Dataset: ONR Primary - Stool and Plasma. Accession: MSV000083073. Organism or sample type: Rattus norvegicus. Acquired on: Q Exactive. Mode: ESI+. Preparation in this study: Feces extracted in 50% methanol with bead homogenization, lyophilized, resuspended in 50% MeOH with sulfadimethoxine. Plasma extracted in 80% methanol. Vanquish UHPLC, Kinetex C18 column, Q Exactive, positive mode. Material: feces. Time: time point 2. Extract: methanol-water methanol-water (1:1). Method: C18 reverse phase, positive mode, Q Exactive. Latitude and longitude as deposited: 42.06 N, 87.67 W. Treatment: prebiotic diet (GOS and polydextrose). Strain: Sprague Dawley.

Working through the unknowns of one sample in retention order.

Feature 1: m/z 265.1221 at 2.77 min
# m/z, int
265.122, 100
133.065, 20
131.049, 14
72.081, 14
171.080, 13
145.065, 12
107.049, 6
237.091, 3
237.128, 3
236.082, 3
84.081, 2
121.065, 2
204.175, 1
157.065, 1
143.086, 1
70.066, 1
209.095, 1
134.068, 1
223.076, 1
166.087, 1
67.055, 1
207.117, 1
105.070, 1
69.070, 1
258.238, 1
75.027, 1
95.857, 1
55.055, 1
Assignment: Possibly a dimer of the ion at 133.065. Losses from the precursor: CO to 237.128, C2H4 to 237.091. Low-mass fragments fit 143.086 C11H11+, 121.065 C8H9O+, 107.049 C7H7O+, 84.081 C5H10N+, 72.081 C4H10N+, 70.066 C4H8N+. Formula: undetermined. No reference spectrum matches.

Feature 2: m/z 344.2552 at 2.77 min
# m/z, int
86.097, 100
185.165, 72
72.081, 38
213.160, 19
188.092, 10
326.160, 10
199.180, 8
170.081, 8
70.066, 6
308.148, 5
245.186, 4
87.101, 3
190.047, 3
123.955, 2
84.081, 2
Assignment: Tentatively Val-Leu-Ile, CCC(C)C(NC(=O)C(CC(C)C)NC(=O)C(N)C(C)C)C(=O)O or a related isomer (C17H33N3O4, [M+H]+). Likely class: Polypeptides.
Peaks: m/z 70.066 C4H8N+ | m/z 72.081 C4H10N+ | m/z 86.097 C5H12N+ | m/z 170.081 C8H12NO3+ | m/z 185.165 C10H21N2O+ | m/z 188.092 C8H14NO4+ | m/z 199.180 C11H23N2O+ | m/z 213.160 C11H21N2O2+ | m/z 245.186 C12H25N2O3+
Possible structures for C17H33N3O4 [M+H]+ (probability): Val-Ile-Ile, CCC(C)C(NC(=O)C(NC(=O)C(N)C(C)C)C(C)CC)C(=O)O 6% | Val-Ile-Leu, CCC(C)C(NC(=O)C(N)C(C)C)C(=O)NC(CC(C)C)C(=O)O 4% | Val-Leu-Ile, CCC(C)C(NC(=O)C(CC(C)C)NC(=O)C(N)C(C)C)C(=O)O 3% | not listed 87%

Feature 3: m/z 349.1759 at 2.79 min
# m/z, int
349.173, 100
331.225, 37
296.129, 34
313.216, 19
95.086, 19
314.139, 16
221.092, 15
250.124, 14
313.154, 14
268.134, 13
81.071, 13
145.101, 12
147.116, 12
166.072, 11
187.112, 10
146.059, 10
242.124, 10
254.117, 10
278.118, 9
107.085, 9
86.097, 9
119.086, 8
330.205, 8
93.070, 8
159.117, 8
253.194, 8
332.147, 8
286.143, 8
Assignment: Reads as metal adduct ion.

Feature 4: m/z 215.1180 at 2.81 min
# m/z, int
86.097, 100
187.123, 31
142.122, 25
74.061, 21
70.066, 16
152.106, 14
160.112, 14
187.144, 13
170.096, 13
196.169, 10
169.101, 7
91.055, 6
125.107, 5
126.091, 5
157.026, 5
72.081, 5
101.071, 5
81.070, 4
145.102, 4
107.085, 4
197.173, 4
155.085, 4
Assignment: Best ion formula, uncertain: C13H15N2O+.

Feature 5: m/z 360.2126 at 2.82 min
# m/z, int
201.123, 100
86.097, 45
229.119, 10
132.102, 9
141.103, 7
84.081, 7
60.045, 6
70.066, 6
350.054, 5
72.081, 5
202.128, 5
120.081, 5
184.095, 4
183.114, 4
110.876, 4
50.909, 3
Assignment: Tentatively Asp-Ile-Ile, CCC(C)C(NC(=O)C(NC(=O)C(N)CC(=O)O)C(C)CC)C(=O)O or a related isomer (C16H29N3O6, [M+H]+).
Peaks: m/z 60.045 C2H6NO+ | m/z 70.066 C4H8N+ | m/z 72.081 C4H10N+ | m/z 84.081 C5H10N+ | m/z 86.097 C5H12N+ | m/z 120.081 C8H10N+ | m/z 132.102 C6H14NO2+ | m/z 141.103 C7H13N2O+ | m/z 183.114 C9H15N2O2+ | m/z 201.123 C9H17N2O3+ | m/z 229.119 C10H17N2O4+

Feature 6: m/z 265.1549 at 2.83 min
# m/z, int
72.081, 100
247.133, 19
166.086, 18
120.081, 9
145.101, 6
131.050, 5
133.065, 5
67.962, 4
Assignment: Likely Valylphenylalanine, CC(C)C(N)C(=O)NC(Cc1ccccc1)C(=O)O or a close isomer (C14H20N2O3, [M+H]+).
Peaks: m/z 72.081 C4H10N+ | m/z 120.081 C8H10N+ | m/z 131.050 C9H7O+ | m/z 133.065 C9H9O+ | m/z 145.101 C11H13+ | m/z 166.086 C9H12NO2+
Possible structures for C14H20N2O3 [M+H]+ (probability): Valylphenylalanine, CC(C)C(N)C(=O)NC(Cc1ccccc1)C(=O)O 40% | not listed 60%

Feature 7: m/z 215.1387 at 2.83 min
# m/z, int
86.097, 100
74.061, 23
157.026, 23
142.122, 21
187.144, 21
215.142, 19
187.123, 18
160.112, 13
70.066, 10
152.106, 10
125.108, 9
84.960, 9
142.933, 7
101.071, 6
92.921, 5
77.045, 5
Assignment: C10H19N2O3+; most likely C10H18N2O3 as [M+H]+. No structure assigned.
Peaks: m/z 70.066 C4H8N+ | m/z 74.061 C3H8NO+ | m/z 86.097 C5H12N+ | m/z 101.071 C4H9N2O+ | m/z 125.108 C7H13N2+ | m/z 142.122 C8H16NO+ | m/z 152.106 C9H14NO+ | m/z 187.144 C9H19N2O2+
Possible structures (probability): Thr-Ile, CCC(C)C(NC(=O)C(N)C(C)O)C(=O)O as [M+H-H2O]+ 13% | CC(C)CC1NC(=O)C(C(C)O)NC1=O as [M+H]+ 9% | 3-butan-2-yl-6-(1-hydroxyethyl)piperazine-2,5-dione, CCC(C)C1NC(=O)C(C(C)O)NC1=O as [M+H]+ (in silico) 7% | not listed 71%

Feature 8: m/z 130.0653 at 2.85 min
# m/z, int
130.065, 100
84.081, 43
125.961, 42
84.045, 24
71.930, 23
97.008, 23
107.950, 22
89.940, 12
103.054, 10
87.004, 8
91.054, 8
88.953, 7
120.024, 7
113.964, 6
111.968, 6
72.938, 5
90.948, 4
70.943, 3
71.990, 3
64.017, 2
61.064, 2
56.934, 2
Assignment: Best ion formula, uncertain: C9H8N+. A better scan would help confirm this. Much of the strong signal is not assigned to this ion.

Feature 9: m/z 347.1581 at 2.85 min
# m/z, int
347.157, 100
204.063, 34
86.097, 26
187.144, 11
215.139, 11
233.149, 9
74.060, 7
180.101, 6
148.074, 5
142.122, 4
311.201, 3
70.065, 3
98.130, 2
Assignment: Low-mass fragments fit 142.122 C8H16NO+, 86.097 C5H12N+, 74.060 C3H8NO+, 70.065 C4H8N+. Formula: undetermined. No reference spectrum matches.

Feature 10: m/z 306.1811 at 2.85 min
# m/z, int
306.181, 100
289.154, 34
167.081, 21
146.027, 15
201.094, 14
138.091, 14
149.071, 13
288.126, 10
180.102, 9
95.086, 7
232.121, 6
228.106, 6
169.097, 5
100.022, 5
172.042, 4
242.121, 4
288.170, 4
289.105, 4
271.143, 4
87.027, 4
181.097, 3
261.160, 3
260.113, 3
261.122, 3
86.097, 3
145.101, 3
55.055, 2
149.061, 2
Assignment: Best ion formula, uncertain: C16H24N3O3+. A better scan would help confirm this.
Peaks: m/z 55.055 C4H7+ | m/z 86.097 C5H12N+ | m/z 95.086 C7H11+ | m/z 138.091 C8H12NO+ | m/z 145.101 C11H13+ | m/z 149.071 C8H9N2O+ | m/z 167.081 C8H11N2O2+ | m/z 169.097 C8H13N2O2+ | m/z 180.102 C10H14NO2+ | m/z 181.097 C9H13N2O2+ | m/z 232.121 C13H16N2O2+• | m/z 261.160 C15H21N2O2+ | m/z 288.170 C16H22N3O2+ | m/z 289.154 C16H21N2O3+ | m/z 306.181 precursor

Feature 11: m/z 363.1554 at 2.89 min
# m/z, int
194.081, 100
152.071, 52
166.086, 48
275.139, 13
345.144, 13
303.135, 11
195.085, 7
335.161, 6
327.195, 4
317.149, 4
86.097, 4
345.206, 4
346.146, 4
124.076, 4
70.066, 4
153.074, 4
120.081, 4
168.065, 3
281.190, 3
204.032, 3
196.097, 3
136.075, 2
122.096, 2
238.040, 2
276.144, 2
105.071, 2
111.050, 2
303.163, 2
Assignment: Best ion formula, uncertain: C18H23N2O6+.
Peaks: m/z 152.071 C8H10NO2+ | m/z 166.086 C9H12NO2+ | m/z 194.081 C10H12NO3+ | m/z 275.139 C15H19N2O3+ | m/z 303.135 C16H19N2O4+ | m/z 317.149 C17H21N2O4+ | m/z 335.161 C17H23N2O5+ | m/z 345.144 C18H21N2O5+

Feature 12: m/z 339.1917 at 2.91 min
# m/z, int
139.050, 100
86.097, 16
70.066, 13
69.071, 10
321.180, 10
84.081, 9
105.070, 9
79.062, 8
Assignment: Ranked ion formulas (unconfirmed): C17H27N2O5+ (score 0.88, explains 71%). Top candidate: [M+H]+ of C17H26N2O5. Under C17H27N2O5+: fragment formulas: 321.180 C17H25N2O4+, 139.050 C6H7N2O2+, 105.070 C8H9+, 86.097 C5H12N+, 84.081 C5H10N+, 70.066 C4H8N+, 69.071 C5H9+. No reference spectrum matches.

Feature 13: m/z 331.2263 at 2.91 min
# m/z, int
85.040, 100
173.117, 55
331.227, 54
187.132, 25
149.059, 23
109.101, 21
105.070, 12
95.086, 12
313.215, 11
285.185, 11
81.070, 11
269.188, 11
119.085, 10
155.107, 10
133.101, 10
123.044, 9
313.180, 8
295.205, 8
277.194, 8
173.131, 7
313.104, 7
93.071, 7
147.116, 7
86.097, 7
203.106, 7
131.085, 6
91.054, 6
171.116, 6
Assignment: C21H31O3+; most likely C21H30O3 as [M+H]+. No structure assigned.
Peaks: m/z 81.070 C6H9+ | m/z 91.054 C7H7+ | m/z 93.071 C7H9+ | m/z 95.086 C7H11+ | m/z 105.070 C8H9+ | m/z 109.101 C8H13+ | m/z 119.085 C9H11+ | m/z 123.044 C7H7O2+ | m/z 131.085 C10H11+ | m/z 133.101 C10H13+ | m/z 147.116 C11H15+ | m/z 149.059 C9H9O2+ | m/z 155.107 C9H15O2+ | m/z 171.116 C13H15+ | m/z 173.117 C9H17O3+ | m/z 187.132 C10H19O3+ | m/z 285.185 C19H25O2+ | m/z 295.205 C21H27O+ | m/z 331.227 precursor
Possible structures for C21H30O3 [M+H]+ (probability): Bezisterim, C#CC1(O)CCC2C3C(O)C=C4CC(O)CCC4(C)C3CCC21C 30% | C#CC1(O)CCC2C3CC=C4CC(O)CCC4(C)C3C(O)CC21C 10% | C#CC1(O)C(O)CC2C3CC=C4CC(O)CCC4(C)C3CCC21C 9% | C#CC1(O)CCC2C3CC4OC45CC(O)CCC5(C)C3CCC21C 3% | not listed 48%

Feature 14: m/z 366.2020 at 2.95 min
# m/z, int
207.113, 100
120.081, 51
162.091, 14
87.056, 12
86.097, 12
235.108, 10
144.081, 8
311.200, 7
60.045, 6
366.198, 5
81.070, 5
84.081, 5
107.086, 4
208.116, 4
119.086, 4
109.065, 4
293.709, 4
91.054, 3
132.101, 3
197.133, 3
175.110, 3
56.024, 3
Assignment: C18H28N3O5+; most likely C18H27N3O5 as [M+H]+. No structure assigned. Likely class: Polypeptides.
Peaks: m/z 60.045 C2H6NO+ | m/z 81.070 C6H9+ | m/z 84.081 C5H10N+ | m/z 86.097 C5H12N+ | m/z 87.056 C3H7N2O+ | m/z 107.086 C8H11+ | m/z 119.086 C9H11+ | m/z 120.081 C8H10N+ | m/z 144.081 C10H10N+ | m/z 162.091 C10H12NO+ | m/z 207.113 C11H15N2O2+ | m/z 235.108 C12H15N2O3+
Possible structures for C18H27N3O5 [M+H]+ (probability): Ser-Phe-Leu, CC(C)CC(NC(=O)C(Cc1ccccc1)NC(=O)C(N)CO)C(=O)O 20% | Ser-Phe-Ile, CCC(C)C(NC(=O)C(Cc1ccccc1)NC(=O)C(N)CO)C(=O)O 14% | not listed 66%

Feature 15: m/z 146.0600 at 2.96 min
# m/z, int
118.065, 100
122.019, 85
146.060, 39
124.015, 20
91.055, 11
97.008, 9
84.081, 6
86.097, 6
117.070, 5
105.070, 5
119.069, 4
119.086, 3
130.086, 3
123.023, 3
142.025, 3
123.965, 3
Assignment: Best ion formula, uncertain: C9H8NO+. A better scan would help confirm this.
Peaks: m/z 91.055 C7H7+ | m/z 118.065 C8H8N+ | m/z 146.060 precursor
